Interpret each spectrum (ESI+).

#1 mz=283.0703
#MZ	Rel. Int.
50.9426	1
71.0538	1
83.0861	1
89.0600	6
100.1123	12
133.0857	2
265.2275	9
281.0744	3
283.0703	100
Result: Formula: undetermined. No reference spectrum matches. Eluted at 367 s.

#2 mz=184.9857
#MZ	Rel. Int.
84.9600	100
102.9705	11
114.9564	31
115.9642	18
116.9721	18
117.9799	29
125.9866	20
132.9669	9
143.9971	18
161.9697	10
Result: Likely inorganic or metal-containing ion. Estimated probability 0.80. Eluted at 442 s.

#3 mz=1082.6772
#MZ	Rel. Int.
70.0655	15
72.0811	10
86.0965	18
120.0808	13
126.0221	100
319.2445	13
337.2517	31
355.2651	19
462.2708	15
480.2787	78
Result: Formula: undetermined. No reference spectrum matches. Eluted at 493 s.

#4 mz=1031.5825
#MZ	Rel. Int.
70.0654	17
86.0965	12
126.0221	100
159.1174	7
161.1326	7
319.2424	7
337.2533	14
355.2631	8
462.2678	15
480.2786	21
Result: Formula: undetermined. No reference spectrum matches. Eluted at 500 s.

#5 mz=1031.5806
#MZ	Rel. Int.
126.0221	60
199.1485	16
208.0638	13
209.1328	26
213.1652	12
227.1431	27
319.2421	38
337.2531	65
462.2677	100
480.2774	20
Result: Formula: undetermined. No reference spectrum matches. Eluted at 558 s.

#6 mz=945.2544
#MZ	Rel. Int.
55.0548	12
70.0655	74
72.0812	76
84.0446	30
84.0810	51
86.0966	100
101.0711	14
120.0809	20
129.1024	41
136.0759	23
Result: Formula: undetermined. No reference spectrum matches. Eluted at 563 s.

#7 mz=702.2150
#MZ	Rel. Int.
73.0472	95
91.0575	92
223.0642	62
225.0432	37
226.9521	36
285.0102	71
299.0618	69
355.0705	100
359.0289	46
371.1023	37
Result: Formula: undetermined. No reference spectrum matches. Eluted at 757 s.

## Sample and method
Organism: Mus musculus
MS platform: Q Exactive
Preparation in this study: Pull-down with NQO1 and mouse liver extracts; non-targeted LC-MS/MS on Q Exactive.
Run details: material: liver extract
Study: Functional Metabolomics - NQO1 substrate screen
